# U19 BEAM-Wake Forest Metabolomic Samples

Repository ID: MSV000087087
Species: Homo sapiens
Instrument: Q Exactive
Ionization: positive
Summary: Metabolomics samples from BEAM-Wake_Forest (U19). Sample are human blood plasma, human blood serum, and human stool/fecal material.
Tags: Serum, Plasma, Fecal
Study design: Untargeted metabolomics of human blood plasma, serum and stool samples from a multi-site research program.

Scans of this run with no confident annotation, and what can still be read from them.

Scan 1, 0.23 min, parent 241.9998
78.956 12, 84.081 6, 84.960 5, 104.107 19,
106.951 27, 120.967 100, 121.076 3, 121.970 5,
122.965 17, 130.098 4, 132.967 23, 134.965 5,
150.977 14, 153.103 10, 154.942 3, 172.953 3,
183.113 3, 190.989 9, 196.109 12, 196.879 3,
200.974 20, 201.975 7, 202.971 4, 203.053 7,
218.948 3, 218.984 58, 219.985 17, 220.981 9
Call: Likely inorganic or metal-containing ion.

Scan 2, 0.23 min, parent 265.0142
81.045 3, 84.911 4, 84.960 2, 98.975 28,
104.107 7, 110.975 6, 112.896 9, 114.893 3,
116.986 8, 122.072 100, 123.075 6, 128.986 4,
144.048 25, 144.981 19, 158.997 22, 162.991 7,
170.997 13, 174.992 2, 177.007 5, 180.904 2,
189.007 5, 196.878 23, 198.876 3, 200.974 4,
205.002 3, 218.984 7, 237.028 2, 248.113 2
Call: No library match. Formula: undetermined.

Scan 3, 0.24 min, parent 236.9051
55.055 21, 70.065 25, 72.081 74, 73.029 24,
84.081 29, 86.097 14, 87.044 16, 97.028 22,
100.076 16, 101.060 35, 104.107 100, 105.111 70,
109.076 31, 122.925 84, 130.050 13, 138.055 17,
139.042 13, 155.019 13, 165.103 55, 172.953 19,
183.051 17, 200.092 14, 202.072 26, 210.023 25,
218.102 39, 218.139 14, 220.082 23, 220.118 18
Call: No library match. Formula: undetermined.

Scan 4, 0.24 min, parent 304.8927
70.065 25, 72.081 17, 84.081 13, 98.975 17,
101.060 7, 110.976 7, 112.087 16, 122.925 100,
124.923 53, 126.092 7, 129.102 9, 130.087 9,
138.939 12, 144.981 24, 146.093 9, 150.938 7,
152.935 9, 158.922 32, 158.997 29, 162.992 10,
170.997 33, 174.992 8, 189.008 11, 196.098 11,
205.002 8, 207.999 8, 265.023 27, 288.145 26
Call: Likely inorganic or metal-containing ion. A better scan would help confirm this.

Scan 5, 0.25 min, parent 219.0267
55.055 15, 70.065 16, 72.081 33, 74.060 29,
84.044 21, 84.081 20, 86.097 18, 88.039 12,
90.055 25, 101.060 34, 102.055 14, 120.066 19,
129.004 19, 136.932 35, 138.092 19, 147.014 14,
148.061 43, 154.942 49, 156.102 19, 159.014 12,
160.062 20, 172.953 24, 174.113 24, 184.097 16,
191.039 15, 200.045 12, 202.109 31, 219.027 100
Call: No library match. Formula: undetermined. By mass alone: 102.055 C4H8NO2+, 90.055 C3H8NO2+, 84.044 C4H6NO+, 74.060 C3H8NO+, 70.065 C4H8N+.

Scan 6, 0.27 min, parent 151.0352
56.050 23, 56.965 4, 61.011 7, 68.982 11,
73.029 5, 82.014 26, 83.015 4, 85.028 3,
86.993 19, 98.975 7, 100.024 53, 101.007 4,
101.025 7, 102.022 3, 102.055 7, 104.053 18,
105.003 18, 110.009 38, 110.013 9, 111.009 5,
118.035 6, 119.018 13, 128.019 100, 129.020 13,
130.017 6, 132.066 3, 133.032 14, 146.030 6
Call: Reads as magnesium adduct ion (MgC5H7N2O2+). A better scan would help confirm this.

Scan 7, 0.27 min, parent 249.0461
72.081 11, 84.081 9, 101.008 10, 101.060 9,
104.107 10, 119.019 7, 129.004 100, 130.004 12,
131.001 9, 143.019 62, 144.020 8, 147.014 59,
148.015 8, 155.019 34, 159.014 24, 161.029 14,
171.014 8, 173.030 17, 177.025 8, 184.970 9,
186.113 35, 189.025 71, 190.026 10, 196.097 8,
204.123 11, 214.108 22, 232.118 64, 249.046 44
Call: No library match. Formula: undetermined. Mass differences fit C2H4O2 to 189.025.

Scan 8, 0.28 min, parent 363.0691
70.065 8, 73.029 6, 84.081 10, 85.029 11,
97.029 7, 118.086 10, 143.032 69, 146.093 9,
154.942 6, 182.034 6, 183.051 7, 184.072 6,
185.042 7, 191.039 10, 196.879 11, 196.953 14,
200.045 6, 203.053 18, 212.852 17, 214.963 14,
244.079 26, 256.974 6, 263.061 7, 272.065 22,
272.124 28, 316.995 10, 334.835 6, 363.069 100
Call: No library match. Formula: undetermined. By mass alone: 146.093 C5H12N3O2+, 118.086 C5H12NO2+, 85.029 C4H5O2+, 84.081 C5H10N+, 70.065 C4H8N+.

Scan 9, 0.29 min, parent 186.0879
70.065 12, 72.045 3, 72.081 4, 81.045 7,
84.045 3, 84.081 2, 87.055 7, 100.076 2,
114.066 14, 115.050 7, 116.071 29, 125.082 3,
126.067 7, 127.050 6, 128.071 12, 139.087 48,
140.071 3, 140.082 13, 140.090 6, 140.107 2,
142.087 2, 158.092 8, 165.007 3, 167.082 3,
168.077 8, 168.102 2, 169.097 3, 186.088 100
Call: Ion formula probably C7H12N3O3+. A better scan would help confirm this.

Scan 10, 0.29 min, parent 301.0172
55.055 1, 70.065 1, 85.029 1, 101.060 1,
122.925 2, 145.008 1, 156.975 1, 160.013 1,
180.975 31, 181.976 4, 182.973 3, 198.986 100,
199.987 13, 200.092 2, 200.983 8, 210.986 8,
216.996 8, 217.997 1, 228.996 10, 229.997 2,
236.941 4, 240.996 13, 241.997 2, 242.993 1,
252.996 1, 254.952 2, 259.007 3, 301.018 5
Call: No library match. Formula candidates: C9H10NaO10+, score 0.10. Mass differences fit C2H4O2 to 240.996.

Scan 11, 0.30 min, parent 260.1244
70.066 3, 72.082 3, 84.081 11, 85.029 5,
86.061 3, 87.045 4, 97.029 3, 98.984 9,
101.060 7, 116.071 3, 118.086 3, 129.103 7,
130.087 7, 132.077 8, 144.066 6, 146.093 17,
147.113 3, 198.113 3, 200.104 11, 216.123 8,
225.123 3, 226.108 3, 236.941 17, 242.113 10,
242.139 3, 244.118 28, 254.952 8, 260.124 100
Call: Ion formula probably C10H18N3O5+.

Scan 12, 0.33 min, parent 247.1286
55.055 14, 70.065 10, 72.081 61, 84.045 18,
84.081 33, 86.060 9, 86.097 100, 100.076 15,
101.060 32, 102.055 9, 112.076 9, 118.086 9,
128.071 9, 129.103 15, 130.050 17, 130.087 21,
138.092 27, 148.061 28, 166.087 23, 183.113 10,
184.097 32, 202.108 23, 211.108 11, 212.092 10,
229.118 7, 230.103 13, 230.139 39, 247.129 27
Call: Ion C10H19N2O5+, likely [M+H]+ of C10H18N2O5; structure open.
Ranked candidates for C10H18N2O5 [M+H]+: Ile-Asp, CCC(C)C(N)C(=O)NC(CC(=O)O)C(=O)O: 13%; Leu-Asp, CC(C)CC(N)C(=O)NC(CC(=O)O)C(=O)O: 11%; Asp-Ile, CCC(C)C(NC(=O)C(N)CC(=O)O)C(=O)O: 7%; not listed: 69%

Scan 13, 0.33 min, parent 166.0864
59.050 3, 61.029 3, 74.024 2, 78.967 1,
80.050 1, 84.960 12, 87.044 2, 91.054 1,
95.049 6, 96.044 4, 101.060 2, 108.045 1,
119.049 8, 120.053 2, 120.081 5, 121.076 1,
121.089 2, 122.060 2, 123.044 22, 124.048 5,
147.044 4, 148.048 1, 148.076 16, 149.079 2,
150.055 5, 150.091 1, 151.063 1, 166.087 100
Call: Ion C9H12NO2+, likely [M+H]+ of C9H11NO2; structure open.

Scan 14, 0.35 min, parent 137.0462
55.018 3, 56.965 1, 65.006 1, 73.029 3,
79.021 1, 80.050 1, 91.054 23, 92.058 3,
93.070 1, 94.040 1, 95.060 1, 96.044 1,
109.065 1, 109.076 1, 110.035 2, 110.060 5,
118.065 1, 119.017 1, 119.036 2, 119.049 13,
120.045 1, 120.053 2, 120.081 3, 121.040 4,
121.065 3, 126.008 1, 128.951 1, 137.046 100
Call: Ion C5H5N4O+, likely [M+H]+ of C5H4N4O; structure open.

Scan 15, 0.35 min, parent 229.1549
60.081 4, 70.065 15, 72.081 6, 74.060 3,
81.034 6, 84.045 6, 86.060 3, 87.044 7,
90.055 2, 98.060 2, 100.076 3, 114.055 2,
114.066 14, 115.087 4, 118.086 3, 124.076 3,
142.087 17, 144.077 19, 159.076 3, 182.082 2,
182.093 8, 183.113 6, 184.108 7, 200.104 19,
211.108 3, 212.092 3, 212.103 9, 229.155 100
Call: Ion C11H21N2O3+, likely [M+H]+ of C11H20N2O3; structure open. A better scan would help confirm this.
